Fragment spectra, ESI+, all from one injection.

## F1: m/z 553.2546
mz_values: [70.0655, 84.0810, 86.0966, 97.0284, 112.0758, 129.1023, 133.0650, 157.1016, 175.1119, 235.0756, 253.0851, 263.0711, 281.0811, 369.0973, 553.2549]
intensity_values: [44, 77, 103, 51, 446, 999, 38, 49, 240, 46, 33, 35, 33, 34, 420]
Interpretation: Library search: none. Formula candidates: C30H37N2O8+ (94% of fragment height). Small ions: 129.1023 C6H13N2O+, 112.0758 C6H10NO+, 97.0284 C5H5O2+, 86.0966 C5H12N+, 84.0810 C5H10N+. Retention time: 542 s.

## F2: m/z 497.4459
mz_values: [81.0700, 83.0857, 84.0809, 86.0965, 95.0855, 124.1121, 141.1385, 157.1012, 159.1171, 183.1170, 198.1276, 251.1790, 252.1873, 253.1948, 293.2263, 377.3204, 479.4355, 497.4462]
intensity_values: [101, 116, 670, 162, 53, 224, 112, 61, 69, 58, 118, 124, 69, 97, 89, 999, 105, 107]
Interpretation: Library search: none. Formula candidates: C33H57N2O+ (82% of fragment height). If right, neutral C33H56N2O, [M+H]+. Assuming C33H57N2O+: fragment formulas: 479.4355 C33H55N2+, 253.1948 C19H25+, 251.1790 C19H23+, 198.1276 C14H16N+, 183.1170 C14H15+, 159.1171 C12H15+, 157.1012 C12H13+, 141.1385 C8H17N2+, 124.1121 C8H14N+, 95.0855 C7H11+, 86.0965 C5H12N+, 84.0809 C5H10N+, 83.0857 C6H11+, 81.0700 C6H9+. Neutral losses: H2O to 479.4355. Retention time: 583 s.

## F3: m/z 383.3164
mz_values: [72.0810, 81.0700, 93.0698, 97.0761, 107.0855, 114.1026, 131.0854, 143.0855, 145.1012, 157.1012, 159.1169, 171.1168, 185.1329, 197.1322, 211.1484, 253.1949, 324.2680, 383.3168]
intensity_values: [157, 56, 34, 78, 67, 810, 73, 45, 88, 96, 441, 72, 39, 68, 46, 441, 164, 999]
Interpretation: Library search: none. Formula candidates: C24H39N4+ (100% of fragment height). Small ions: 171.1168 C13H15+, 159.1169 C12H15+, 157.1012 C12H13+, 145.1012 C11H13+, 143.0855 C11H11+, 131.0854 C10H11+, 114.1026 C5H12N3+, 107.0855 C8H11+, 97.0761 C5H9N2+, 81.0700 C6H9+, 72.0810 C4H10N+. Retention time: 598 s.

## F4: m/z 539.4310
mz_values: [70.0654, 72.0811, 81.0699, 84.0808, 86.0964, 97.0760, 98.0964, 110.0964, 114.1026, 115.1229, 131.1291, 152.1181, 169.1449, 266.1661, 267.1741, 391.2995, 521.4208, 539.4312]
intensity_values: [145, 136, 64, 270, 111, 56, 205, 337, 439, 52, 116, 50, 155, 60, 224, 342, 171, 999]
ion: ["C4H8N+", "C4H10N+", "C6H9+", "C5H10N+", "C5H12N+", "C5H9N2+", "C6H12N+", "C7H12N+", "C5H12N3+", "C6H15N2+", "C5H15N4+", "C8H14N3+", "C8H17N4+", "C17H20N3+", "C19H23O+", "C28H39O+", "C33H53N4O+", "C33H55N4O2+ precursor"]
Interpretation: Tentative composition C33H55N4O2+. Confidence 0.55. Retention time: 550 s.

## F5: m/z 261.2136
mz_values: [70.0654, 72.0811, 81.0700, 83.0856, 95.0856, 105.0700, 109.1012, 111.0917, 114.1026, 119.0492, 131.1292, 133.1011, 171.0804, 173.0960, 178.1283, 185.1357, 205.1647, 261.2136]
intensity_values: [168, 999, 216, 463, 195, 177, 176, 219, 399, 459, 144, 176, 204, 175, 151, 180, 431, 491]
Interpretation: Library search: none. No confident formula. Retention time: 571 s.

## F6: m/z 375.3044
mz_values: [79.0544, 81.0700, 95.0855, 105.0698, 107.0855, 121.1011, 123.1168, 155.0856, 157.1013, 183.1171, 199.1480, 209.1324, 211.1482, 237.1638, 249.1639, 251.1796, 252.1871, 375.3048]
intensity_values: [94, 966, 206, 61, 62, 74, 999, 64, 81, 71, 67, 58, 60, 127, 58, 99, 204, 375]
ion: ["C6H7+", "C6H9+", "C7H11+", "C8H9+", "C8H11+", "C9H13+", "C9H15+", "C12H11+", "C12H13+", "C14H15+", "C15H19+", "C16H17+", "C16H19+", "C18H21+", "C19H21+", "C19H23+", "C19H24+•", "C28H39+ precursor"]
Interpretation: Tentative composition C28H39+. Confidence 0.89. Retention time: 577 s.

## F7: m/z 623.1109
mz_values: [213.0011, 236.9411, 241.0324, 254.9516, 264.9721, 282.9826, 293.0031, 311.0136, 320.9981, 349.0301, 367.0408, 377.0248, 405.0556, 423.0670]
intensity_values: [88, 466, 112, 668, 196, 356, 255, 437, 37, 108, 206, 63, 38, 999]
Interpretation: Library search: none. No confident formula. Retention time: 548 s.

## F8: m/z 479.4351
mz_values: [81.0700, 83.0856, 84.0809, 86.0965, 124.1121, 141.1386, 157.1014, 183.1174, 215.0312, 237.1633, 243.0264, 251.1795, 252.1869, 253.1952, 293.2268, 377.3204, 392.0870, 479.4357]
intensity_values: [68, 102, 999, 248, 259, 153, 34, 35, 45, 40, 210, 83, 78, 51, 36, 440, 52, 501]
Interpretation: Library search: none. Formula candidates: C33H55N2+ (84% of fragment height). If right, neutral C33H54N2, [M+H]+. Assuming C33H55N2+: peaks explained: 377.3204 C28H41+, 253.1952 C19H25+, 251.1795 C19H23+, 237.1633 C18H21+, 141.1386 C8H17N2+, 124.1121 C8H14N+, 86.0965 C5H12N+, 84.0809 C5H10N+, 83.0856 C6H11+, 81.0700 C6H9+. Retention time: 597 s.

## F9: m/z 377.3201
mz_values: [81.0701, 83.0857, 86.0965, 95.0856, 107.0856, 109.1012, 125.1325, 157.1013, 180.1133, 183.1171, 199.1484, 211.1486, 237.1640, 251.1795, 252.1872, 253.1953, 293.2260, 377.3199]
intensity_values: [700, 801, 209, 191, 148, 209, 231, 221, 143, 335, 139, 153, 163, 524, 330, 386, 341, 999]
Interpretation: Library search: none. No confident formula. Small ions: 157.1013 C12H13+, 125.1325 C9H17+, 109.1012 C8H13+, 107.0856 C8H11+, 95.0856 C7H11+, 86.0965 C5H12N+, 83.0857 C6H11+, 81.0701 C6H9+. Retention time: 537 s.

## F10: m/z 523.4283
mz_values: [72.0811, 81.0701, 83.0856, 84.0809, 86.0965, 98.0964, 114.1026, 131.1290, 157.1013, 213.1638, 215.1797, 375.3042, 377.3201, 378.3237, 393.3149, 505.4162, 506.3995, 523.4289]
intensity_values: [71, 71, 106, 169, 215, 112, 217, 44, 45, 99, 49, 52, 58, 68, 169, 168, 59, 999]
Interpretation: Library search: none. No confident formula. Small ions: 157.1013 C12H13+, 131.1290 C5H15N4+, 114.1026 C5H12N3+, 98.0964 C6H12N+, 86.0965 C5H12N+, 84.0809 C5H10N+, 83.0856 C6H11+, 81.0701 C6H9+, 72.0811 C4H10N+. Retention time: 562 s.

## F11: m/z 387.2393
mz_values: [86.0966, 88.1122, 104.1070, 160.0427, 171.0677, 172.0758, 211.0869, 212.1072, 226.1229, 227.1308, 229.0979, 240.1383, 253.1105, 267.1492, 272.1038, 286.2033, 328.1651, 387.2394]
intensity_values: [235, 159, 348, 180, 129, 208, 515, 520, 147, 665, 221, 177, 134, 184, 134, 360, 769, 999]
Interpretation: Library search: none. Formula candidates: C21H31N4O3+ (92% of fragment height). Neutral losses: C3H9N to 328.1651. Small ions: 104.1070 C5H14NO+, 88.1122 C5H14N+, 86.0966 C5H12N+. Retention time: 530 s.

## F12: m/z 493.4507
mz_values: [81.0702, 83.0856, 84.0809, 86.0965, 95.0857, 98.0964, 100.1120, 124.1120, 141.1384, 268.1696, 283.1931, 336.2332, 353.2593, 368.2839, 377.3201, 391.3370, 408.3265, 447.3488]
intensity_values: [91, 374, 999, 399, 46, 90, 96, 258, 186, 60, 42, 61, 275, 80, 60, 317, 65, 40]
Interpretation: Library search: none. Formula candidates: C34H57N2+ (71% of fragment height). Assuming C34H57N2+: fragments: 391.3370 C29H43+, 377.3201 C28H41+, 141.1384 C8H17N2+, 124.1120 C8H14N+, 100.1120 C6H14N+, 98.0964 C6H12N+, 95.0857 C7H11+, 86.0965 C5H12N+, 84.0809 C5H10N+, 83.0856 C6H11+, 81.0702 C6H9+. Retention time: 590 s.

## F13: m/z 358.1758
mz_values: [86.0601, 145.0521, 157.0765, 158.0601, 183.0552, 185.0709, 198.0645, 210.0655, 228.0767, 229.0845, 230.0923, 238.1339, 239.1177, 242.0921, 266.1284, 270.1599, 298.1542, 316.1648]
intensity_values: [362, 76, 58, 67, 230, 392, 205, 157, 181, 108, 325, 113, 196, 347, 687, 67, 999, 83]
ion: ["C4H8NO+", null, "C10H9N2+", "C10H8NO+", "C11H7N2O+", "C11H9N2O+", "C8H10N2O4+•", "C12H8N3O+", "C12H10N3O2+", "C12H11N3O2+•", "C12H12N3O2+", "C15H16N3+", "C15H15N2O+", "C13H12N3O2+", "C16H16N3O+", "C16H20N3O+", "C17H20N3O2+", "C17H22N3O3+"]
Interpretation: Ion C19H24N3O4+, likely [M+H]+ of C19H23N3O4; structure open. Confidence 0.77. Retention time: 588 s.
Chance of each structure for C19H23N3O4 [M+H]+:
- COC(=O)C(CC(C)C)N1CC(Oc2cccc3c2cnn3C)=CC1=O (8%)
- protubonine A, CC(=O)N1c2ccccc2C2(O)CC3C(=O)NC(CC(C)C)C(=O)N3C12 (4%)
- not listed (88%)

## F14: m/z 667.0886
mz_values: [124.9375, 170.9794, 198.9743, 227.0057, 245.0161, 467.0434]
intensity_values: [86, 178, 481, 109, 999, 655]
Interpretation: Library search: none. Formula candidates: C26H23N2O19+ (88% of fragment height). Retention time: 545 s.

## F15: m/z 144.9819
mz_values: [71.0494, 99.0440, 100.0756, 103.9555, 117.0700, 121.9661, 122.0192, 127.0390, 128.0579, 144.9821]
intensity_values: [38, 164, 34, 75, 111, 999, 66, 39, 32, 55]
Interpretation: Likely inorganic or metal-containing ion. This scan alone may not settle the call. Confidence 0.78. Retention time: 590 s.

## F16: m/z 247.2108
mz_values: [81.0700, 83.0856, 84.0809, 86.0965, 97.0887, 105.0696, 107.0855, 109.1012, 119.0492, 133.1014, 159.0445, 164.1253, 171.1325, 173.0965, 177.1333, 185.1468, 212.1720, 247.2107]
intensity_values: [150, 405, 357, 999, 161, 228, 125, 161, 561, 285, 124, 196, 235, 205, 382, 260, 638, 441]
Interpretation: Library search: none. No confident formula. Retention time: 581 s.

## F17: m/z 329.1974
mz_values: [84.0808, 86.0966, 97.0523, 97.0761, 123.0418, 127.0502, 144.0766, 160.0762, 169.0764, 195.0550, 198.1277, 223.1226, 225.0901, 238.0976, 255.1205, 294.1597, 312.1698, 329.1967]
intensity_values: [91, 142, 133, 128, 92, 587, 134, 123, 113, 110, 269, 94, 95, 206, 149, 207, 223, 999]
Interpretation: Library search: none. Formula candidates: C18H25N4O2+ (73% of fragment height). If right, neutral C18H24N4O2, [M+H]+. Assuming C18H25N4O2+: assigned ions: 312.1698 C18H22N3O2+, 294.1597 C18H20N3O+, 223.1226 C15H15N2+, 198.1277 C14H16N+, 169.0764 C11H9N2+, 160.0762 C10H10NO+, 144.0766 C5H10N3O2+, 127.0502 C5H7N2O2+, 97.0761 C5H9N2+, 86.0966 C5H12N+, 84.0808 C5H10N+. Neutral losses: H2O + NH3 to 294.1597. Retention time: 531 s.

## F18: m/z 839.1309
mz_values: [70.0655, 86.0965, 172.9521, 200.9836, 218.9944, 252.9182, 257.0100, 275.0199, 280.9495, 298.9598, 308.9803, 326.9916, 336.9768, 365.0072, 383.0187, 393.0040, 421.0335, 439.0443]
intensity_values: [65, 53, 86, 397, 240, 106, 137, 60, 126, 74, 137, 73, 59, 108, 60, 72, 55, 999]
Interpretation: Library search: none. No confident formula. Small ions: 86.0965 C5H12N+, 70.0655 C4H8N+. Retention time: 542 s.

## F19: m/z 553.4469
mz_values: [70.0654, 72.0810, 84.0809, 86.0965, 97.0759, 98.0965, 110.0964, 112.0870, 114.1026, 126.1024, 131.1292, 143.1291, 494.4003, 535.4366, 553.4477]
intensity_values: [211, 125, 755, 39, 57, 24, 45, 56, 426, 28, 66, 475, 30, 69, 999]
ion: ["C4H8N+", "C4H10N+", "C5H10N+", "C5H12N+", "C5H9N2+", null, "C7H12N+", "C5H10N3+", "C5H12N3+", null, "C5H15N4+", "C6H15N4+", null, "C34H55N4O+", "C34H57N4O2+ precursor"]
Interpretation: Tentative composition C34H57N4O2+. Confidence 0.65. Retention time: 569 s.

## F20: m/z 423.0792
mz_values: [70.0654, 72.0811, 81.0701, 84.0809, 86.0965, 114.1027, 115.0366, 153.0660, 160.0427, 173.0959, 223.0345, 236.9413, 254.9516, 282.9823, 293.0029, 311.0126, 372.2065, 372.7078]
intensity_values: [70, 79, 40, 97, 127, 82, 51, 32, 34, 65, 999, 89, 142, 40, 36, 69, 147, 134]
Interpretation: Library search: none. No confident formula. Small ions: 114.1027 C5H12N3+, 86.0965 C5H12N+, 84.0809 C5H10N+, 72.0811 C4H10N+, 70.0654 C4H8N+. Retention time: 555 s.

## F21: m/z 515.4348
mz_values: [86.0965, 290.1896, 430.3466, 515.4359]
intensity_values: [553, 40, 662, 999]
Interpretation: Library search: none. Formula candidates: C36H55N2+ (97% of fragment height). Assuming C36H55N2+: main product ions: 430.3466 C31H44N+, 290.1896 C21H24N+, 86.0965 C5H12N+. Retention time: 596 s.

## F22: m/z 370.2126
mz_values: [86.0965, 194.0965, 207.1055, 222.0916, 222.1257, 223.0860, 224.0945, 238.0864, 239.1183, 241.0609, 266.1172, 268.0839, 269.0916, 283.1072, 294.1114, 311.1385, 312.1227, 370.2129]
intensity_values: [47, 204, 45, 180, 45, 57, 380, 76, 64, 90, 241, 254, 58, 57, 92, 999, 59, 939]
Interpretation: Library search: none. Formula candidates: C21H28N3O3+ (86% of fragment height). If right, neutral C21H27N3O3, [M+H]+. Assuming C21H28N3O3+: peaks explained: 311.1385 C18H19N2O3+, 283.1072 C16H15N2O3+, 269.0916 C15H13N2O3+, 266.1172 C17H16NO2+, 241.0609 C13H9N2O3+, 239.1183 C15H15N2O+, 238.0864 C15H12NO2+, 223.0860 C14H11N2O+, 222.0916 C15H12NO+, 194.0965 C14H12N+, 86.0965 C5H12N+. Neutral losses: C3H9N to 311.1385. Retention time: 539 s.

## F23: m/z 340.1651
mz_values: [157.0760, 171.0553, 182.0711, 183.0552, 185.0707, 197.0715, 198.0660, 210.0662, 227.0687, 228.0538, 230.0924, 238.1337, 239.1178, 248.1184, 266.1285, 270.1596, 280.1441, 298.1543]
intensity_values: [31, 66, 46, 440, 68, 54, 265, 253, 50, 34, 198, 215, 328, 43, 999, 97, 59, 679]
ion: [null, "C10H7N2O+", "C11H8N3+", "C11H7N2O+", "C11H9N2O+", "C12H9N2O+", "C11H8N3O+", "C12H8N3O+", null, null, "C12H12N3O2+", "C15H16N3+", "C15H15N2O+", "C16H14N3+", "C16H16N3O+", "C16H20N3O+", "C17H18N3O+", "C17H20N3O2+"]
Interpretation: Tentative composition C19H22N3O3+. Confidence 0.55. Retention time: 586 s.

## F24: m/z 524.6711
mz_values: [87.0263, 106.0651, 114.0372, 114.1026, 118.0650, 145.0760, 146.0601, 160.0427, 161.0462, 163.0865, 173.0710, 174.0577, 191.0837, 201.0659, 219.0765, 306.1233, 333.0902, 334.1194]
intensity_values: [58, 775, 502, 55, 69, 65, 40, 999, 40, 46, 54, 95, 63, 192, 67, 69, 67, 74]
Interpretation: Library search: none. No confident formula. Small ions: 145.0760 C9H9N2+, 118.0650 C8H8N+, 114.1026 C5H12N3+, 106.0651 C7H8N+. Retention time: 574 s.

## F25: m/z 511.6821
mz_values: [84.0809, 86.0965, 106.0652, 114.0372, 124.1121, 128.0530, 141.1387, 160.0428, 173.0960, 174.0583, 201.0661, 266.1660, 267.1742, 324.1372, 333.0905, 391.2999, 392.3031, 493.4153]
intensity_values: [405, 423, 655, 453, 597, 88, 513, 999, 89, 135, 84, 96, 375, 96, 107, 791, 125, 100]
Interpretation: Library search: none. No confident formula. Small ions: 141.1387 C8H17N2+, 124.1121 C8H14N+, 106.0652 C7H8N+, 86.0965 C5H12N+, 84.0809 C5H10N+. Retention time: 547 s.

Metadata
Organism: Ampelomyces
Instrument: Q Exactive
Study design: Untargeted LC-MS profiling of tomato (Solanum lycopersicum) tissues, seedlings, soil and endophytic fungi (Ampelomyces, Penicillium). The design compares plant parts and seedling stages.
Run details: method: Scherzo column, positive ESI, Q Exactive; extract: methanol-water (1:1); material: fungal Mycelia
Study: Tomato Endophyte Positive Mode
Tags: Tomato, Endophyte
MassIVE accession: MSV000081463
